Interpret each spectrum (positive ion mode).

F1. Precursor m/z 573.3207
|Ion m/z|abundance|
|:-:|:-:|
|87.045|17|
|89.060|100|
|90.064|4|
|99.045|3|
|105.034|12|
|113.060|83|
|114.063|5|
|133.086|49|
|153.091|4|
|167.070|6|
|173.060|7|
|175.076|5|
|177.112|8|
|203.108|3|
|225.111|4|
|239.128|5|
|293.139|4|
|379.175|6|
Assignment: Low-mass fragments fit 89.060 C4H9O2+, 87.045 C4H7O2+. Often a marker: 89.060 (polyethylene glycol unit); isomers are possible. Retention time: 11.2 min.

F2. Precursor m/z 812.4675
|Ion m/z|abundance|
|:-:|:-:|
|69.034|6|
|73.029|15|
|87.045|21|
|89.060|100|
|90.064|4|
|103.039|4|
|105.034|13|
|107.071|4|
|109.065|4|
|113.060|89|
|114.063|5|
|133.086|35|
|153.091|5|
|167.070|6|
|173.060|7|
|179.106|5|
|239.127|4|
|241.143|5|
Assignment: Low-mass fragments fit 89.060 C4H9O2+, 87.045 C4H7O2+, 73.029 C3H5O2+. Often a marker: 89.060 (polyethylene glycol unit); isomers are possible. Retention time: 11.2 min.

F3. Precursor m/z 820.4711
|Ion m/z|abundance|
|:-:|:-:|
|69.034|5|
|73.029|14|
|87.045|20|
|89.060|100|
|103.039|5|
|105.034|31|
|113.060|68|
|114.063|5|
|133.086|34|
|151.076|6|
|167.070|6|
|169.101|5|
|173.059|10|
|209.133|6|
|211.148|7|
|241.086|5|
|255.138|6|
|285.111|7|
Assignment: Low-mass fragments fit 89.060 C4H9O2+, 87.045 C4H7O2+, 73.029 C3H5O2+. Often a marker: 89.060 (polyethylene glycol unit); isomers are possible. Retention time: 11.2 min.

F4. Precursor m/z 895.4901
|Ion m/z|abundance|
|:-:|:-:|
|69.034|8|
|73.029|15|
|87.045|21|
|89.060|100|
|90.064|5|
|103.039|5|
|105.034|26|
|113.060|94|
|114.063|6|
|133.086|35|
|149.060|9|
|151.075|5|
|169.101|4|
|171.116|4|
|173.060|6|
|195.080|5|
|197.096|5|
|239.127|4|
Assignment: Low-mass fragments fit 89.060 C4H9O2+, 87.045 C4H7O2+, 73.029 C3H5O2+. Often a marker: 89.060 (polyethylene glycol unit); isomers are possible. Retention time: 11.1 min.

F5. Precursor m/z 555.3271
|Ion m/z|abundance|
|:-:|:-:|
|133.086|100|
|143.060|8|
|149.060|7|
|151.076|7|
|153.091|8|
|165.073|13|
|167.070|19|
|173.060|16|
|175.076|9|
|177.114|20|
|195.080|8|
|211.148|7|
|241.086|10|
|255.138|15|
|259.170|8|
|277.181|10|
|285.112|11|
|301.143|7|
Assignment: Ranked ion formulas (unconfirmed): C28H47N2O9+ 0.08. Retention time: 11.1 min.

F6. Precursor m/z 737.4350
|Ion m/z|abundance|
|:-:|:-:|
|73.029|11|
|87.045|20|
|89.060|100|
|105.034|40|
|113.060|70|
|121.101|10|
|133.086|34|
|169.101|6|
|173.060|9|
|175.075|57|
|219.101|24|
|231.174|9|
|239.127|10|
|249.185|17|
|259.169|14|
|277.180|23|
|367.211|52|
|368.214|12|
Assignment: Low-mass fragments fit 89.060 C4H9O2+, 87.045 C4H7O2+, 73.029 C3H5O2+. Often a marker: 89.060 (polyethylene glycol unit); isomers are possible. Ranked ion formulas (unconfirmed): C40H66O10P+ 0.15; C36H65O15+ 0.11. Retention time: 11.2 min.

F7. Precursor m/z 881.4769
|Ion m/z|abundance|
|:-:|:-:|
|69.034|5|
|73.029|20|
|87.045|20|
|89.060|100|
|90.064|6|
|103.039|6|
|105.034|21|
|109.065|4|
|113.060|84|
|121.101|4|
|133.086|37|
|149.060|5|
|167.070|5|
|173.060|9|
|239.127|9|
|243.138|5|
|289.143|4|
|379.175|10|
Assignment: Low-mass fragments fit 103.039 C4H7O3+, 89.060 C4H9O2+, 87.045 C4H7O2+, 73.029 C3H5O2+. Often a marker: 89.060 (polyethylene glycol unit); isomers are possible. Retention time: 11.2 min.

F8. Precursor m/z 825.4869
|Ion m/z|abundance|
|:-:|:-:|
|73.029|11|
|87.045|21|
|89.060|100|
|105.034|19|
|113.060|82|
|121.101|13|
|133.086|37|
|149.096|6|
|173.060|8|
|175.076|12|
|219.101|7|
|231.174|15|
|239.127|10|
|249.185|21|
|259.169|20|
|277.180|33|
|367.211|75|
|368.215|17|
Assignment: Low-mass fragments fit 89.060 C4H9O2+, 87.045 C4H7O2+, 73.029 C3H5O2+. Often a marker: 89.060 (polyethylene glycol unit); isomers are possible. Retention time: 11.1 min.

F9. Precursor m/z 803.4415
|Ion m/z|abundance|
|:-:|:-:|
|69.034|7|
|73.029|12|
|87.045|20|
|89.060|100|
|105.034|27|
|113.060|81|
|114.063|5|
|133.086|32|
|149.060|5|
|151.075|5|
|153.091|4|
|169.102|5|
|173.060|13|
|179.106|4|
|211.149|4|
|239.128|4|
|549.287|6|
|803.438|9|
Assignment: Low-mass fragments fit 89.060 C4H9O2+, 87.045 C4H7O2+, 73.029 C3H5O2+. Often a marker: 89.060 (polyethylene glycol unit); isomers are possible. Retention time: 11.1 min.

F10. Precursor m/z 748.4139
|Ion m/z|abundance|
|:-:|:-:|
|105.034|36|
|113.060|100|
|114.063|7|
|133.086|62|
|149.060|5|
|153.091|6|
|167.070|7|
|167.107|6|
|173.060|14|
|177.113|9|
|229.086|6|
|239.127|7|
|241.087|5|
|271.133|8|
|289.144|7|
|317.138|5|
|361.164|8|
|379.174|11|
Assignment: Ranked ion formulas (unconfirmed): C36H62NO15+ 0.18. Retention time: 11.1 min.

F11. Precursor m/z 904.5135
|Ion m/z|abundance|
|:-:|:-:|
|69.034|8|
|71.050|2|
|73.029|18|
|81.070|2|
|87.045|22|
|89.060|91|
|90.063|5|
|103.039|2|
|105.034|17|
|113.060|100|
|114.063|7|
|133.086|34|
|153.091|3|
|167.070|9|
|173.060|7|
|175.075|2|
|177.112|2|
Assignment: Low-mass fragments fit 89.060 C4H9O2+, 87.045 C4H7O2+, 73.029 C3H5O2+. Often a marker: 89.060 (polyethylene glycol unit); isomers are possible. Retention time: 11.1 min.

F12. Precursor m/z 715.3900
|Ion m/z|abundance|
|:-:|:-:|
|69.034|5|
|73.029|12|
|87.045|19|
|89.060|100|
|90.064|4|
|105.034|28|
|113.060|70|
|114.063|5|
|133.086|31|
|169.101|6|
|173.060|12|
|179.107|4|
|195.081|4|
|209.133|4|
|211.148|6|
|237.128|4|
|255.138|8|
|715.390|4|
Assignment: Low-mass fragments fit 89.060 C4H9O2+, 87.045 C4H7O2+, 73.029 C3H5O2+. Often a marker: 89.060 (polyethylene glycol unit); isomers are possible. Ranked ion formulas (unconfirmed): C36H59O14+ 0.10. Retention time: 11.1 min.

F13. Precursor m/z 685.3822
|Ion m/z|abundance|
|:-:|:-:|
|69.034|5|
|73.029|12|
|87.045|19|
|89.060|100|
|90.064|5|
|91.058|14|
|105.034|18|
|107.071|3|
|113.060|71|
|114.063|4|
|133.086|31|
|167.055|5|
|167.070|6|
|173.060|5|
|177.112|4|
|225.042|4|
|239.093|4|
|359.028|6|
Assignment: Low-mass fragments fit 89.060 C4H9O2+, 87.045 C4H7O2+, 73.029 C3H5O2+. Often a marker: 89.060 (polyethylene glycol unit); isomers are possible. Ranked ion formulas (unconfirmed): C35H57O13+ 0.23; C32H61O13S+ 0.13. Retention time: 11.1 min.

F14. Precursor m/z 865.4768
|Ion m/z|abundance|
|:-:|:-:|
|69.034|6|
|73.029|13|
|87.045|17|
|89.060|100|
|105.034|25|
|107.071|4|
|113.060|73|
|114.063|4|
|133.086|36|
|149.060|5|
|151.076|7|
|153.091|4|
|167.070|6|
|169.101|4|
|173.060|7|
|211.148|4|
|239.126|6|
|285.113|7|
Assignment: Low-mass fragments fit 89.060 C4H9O2+, 87.045 C4H7O2+, 73.029 C3H5O2+. Often a marker: 89.060 (polyethylene glycol unit); isomers are possible. Retention time: 11.1 min.

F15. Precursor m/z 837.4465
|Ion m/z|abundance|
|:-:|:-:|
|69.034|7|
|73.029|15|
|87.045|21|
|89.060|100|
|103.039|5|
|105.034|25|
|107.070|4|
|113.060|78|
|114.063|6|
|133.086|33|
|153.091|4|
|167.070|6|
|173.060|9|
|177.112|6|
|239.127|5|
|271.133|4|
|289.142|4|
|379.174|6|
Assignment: Low-mass fragments fit 103.039 C4H7O3+, 89.060 C4H9O2+, 87.045 C4H7O2+, 73.029 C3H5O2+. Often a marker: 89.060 (polyethylene glycol unit); isomers are possible. Retention time: 11.2 min.

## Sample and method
Species: Theonella swinhoei
Mass spectrometer: Q Exactive
Sample: strain: yellow chemotype
Dataset: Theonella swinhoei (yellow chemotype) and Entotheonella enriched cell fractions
